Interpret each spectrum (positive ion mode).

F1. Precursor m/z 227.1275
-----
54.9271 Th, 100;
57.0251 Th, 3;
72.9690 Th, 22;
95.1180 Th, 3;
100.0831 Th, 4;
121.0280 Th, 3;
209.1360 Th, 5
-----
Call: Composition C12H19O4+; not identified further. This scan alone may not settle the call. Much of the strong signal is not assigned to this ion. It comes off at 32.1 min.

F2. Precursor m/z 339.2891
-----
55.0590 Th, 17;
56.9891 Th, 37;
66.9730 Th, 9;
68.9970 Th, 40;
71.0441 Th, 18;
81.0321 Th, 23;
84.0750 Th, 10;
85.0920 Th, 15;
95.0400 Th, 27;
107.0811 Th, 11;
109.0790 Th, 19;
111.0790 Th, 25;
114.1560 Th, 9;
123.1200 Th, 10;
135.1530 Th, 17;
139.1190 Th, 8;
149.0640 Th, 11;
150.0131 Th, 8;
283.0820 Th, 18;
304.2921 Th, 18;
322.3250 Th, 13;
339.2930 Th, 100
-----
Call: Formula: undetermined. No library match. It comes off at 32.1 min.

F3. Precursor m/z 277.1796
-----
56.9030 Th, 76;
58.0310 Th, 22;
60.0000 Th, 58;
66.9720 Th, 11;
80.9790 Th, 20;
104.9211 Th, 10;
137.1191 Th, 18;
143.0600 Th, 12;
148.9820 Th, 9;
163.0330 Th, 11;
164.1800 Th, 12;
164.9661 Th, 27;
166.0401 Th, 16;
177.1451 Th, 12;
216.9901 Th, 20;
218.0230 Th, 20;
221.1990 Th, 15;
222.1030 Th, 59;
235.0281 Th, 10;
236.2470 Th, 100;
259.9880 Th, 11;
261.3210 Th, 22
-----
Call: Formula: undetermined. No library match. It comes off at 32.0 min.

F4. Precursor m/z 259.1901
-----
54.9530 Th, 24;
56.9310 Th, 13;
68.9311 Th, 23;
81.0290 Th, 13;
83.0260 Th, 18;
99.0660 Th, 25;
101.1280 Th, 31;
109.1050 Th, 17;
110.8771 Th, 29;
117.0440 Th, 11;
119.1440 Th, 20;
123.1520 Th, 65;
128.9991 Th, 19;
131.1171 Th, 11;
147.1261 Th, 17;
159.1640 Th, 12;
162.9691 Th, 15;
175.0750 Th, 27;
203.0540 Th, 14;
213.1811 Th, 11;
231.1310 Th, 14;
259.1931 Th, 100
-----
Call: Formula: undetermined. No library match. It comes off at 32.1 min.

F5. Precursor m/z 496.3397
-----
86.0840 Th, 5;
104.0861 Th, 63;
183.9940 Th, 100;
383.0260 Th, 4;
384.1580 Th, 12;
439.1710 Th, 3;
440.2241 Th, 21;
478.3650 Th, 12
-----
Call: Composition C24H51NO7P+; not identified further. It comes off at 32.1 min.

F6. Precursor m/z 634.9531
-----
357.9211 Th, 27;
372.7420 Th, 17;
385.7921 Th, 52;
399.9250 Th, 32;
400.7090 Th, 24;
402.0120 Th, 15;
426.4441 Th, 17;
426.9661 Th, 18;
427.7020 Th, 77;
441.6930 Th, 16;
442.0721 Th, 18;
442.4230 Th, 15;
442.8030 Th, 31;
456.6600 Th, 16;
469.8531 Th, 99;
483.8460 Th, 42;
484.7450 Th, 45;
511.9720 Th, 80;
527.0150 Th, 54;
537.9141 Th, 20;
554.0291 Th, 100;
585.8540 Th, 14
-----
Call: Reads as inorganic or metal-containing ion. (p = 0.65). It comes off at 32.1 min.

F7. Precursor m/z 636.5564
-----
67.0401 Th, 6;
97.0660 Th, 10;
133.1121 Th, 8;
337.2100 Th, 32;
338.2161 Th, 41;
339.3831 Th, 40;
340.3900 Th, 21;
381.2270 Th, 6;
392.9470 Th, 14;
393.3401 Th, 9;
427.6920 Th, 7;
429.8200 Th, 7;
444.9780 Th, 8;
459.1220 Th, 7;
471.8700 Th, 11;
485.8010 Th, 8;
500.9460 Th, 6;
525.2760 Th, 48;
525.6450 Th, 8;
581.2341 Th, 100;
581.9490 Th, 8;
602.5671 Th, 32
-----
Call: Ion formula probably C39H74NO5+. Much of the strong signal is not assigned to this ion. It comes off at 32.1 min.

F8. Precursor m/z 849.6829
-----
146.9430 Th, 9;
184.1010 Th, 67;
185.0720 Th, 7;
666.6721 Th, 100 (C43H88NO3+ loss of C5H7NNaO3P);
790.7120 Th, 52
-----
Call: Probably SM 43:2;O2, C48H95N2O6P, as [M+Na]+. This scan alone may not settle the call. (p = 0.79). It comes off at 32.0 min.

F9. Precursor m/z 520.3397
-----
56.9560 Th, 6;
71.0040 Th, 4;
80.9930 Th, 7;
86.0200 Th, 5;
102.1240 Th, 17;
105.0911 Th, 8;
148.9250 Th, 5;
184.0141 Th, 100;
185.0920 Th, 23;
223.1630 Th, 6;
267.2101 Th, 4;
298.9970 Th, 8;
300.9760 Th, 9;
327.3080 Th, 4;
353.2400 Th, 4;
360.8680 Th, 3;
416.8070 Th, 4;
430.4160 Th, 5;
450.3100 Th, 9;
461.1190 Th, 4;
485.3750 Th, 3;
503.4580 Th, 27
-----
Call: Ion formula probably C26H51NO7P+. It comes off at 32.1 min.

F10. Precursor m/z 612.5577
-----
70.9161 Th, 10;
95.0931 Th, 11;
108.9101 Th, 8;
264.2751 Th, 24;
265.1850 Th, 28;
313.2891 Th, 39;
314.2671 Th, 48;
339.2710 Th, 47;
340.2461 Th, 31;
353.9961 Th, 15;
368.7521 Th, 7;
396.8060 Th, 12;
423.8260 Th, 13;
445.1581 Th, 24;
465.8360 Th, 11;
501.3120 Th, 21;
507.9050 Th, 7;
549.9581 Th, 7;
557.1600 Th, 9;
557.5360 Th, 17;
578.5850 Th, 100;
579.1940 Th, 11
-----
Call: Ion formula probably C37H74NO5+. This scan alone may not settle the call. Much of the strong signal is not assigned to this ion. It comes off at 32.0 min.

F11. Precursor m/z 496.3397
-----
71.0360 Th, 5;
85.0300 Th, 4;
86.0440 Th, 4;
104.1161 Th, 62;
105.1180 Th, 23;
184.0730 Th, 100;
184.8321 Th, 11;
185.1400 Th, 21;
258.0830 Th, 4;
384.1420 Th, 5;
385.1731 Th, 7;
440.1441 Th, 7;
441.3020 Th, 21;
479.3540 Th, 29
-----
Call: Composition C24H51NO7P+; not identified further. It comes off at 32.1 min.

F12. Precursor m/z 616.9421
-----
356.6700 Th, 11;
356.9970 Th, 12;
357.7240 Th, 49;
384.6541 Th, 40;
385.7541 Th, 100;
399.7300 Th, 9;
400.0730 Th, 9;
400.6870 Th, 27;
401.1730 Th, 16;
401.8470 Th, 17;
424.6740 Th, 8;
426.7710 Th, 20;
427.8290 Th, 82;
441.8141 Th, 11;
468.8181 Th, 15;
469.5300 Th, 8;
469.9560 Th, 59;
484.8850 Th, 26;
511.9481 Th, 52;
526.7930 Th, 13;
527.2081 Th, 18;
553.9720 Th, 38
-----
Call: Reads as inorganic or metal-containing ion. (p = 0.65). It comes off at 32.0 min.

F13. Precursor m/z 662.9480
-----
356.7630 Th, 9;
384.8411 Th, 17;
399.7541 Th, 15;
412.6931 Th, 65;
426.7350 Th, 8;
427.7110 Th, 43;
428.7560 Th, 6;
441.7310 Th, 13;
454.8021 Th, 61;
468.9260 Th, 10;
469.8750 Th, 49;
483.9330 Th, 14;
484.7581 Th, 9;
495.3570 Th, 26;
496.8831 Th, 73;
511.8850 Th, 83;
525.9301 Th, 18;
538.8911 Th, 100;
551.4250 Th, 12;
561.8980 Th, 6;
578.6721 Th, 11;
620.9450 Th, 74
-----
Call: Reads as inorganic or metal-containing ion. (p = 0.65). It comes off at 32.0 min.

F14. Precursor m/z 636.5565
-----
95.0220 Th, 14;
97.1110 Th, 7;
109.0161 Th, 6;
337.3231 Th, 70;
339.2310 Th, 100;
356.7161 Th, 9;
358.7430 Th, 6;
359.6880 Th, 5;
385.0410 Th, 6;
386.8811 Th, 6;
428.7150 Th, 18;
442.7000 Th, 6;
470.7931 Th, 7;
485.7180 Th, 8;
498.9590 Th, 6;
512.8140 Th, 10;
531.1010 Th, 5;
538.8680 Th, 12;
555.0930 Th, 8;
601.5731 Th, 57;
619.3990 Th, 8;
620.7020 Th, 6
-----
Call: Ion formula probably C39H74NO5+. It comes off at 32.0 min.

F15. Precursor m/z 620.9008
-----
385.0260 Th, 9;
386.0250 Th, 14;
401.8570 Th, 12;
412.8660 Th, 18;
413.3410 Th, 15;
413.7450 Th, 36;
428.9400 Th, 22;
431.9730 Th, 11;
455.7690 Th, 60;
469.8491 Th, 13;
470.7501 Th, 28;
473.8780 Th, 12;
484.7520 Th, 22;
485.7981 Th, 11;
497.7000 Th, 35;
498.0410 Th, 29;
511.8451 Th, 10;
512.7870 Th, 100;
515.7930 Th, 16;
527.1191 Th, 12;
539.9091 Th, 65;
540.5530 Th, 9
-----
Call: Reads as inorganic or metal-containing ion. (p = 0.65). It comes off at 32.1 min.

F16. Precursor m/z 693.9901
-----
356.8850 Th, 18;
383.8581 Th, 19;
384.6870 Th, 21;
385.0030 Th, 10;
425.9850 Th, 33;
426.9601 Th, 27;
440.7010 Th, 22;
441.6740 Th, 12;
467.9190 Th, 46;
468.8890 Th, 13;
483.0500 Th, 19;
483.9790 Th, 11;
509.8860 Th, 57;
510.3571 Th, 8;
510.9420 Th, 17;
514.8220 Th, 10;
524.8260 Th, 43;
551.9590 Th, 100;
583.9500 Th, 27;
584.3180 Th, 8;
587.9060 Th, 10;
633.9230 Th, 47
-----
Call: Reads as inorganic or metal-containing ion. (p = 0.65). It comes off at 32.1 min.

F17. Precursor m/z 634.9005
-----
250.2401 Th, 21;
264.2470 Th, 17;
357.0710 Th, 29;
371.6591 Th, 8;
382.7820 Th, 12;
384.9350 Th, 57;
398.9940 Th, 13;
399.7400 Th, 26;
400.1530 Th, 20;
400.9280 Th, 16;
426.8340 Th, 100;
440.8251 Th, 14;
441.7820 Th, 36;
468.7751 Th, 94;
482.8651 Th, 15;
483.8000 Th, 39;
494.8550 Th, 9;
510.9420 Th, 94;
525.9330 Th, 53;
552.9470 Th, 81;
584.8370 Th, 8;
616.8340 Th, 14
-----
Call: Reads as inorganic or metal-containing ion. (p = 0.65). It comes off at 32.1 min.

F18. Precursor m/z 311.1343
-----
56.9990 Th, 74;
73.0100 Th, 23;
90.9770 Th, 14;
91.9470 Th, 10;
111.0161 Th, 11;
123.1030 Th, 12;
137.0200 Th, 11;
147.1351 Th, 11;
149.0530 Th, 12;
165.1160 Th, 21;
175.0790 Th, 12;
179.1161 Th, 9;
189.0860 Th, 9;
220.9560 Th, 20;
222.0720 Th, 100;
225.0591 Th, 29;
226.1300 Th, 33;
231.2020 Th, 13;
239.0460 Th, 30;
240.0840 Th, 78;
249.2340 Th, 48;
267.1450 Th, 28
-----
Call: Reads as siloxane background ion. This scan alone may not settle the call. (p = 0.93). It comes off at 32.0 min.

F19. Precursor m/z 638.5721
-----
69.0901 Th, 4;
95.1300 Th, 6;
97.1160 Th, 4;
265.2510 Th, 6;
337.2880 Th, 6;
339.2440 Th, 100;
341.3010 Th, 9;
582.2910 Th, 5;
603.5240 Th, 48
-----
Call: Ion formula probably C39H76NO5+. Much of the strong signal is not assigned to this ion. It comes off at 32.0 min.

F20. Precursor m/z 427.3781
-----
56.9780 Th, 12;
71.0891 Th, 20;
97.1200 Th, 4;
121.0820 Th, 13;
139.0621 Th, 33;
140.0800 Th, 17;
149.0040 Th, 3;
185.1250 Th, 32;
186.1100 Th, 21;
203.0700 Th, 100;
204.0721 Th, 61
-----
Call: Ion formula probably C26H51O4+. Much of the strong signal is not assigned to this ion. It comes off at 32.1 min.

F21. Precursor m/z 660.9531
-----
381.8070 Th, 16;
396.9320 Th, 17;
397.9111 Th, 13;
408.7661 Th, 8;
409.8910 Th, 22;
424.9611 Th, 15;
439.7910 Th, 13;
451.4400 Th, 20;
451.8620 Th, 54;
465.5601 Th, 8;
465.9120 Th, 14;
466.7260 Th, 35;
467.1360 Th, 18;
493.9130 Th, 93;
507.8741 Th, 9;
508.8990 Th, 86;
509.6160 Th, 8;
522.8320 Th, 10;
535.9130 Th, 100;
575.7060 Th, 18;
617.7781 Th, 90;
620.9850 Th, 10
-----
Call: Reads as inorganic or metal-containing ion. (p = 0.65). It comes off at 32.1 min.

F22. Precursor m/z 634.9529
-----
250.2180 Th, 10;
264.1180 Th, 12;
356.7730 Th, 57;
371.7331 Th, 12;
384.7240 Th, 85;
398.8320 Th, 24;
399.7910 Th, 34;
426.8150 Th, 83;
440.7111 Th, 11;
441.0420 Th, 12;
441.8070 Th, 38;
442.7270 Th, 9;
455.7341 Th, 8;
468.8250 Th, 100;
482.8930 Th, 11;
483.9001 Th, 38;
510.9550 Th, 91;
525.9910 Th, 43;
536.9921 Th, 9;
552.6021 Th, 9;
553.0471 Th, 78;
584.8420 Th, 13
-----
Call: Reads as inorganic or metal-containing ion. (p = 0.65). It comes off at 32.0 min.

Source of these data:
Species: Homo sapiens
MS platform: Orbitrap Eclipse
Study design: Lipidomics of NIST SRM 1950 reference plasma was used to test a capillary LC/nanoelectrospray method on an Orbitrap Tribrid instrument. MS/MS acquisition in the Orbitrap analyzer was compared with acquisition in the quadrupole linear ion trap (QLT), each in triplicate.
Sample metadata: material: plasma (NIST SRM 1950 reference material); method: MS/MS in quadrupole linear ion trap
Title: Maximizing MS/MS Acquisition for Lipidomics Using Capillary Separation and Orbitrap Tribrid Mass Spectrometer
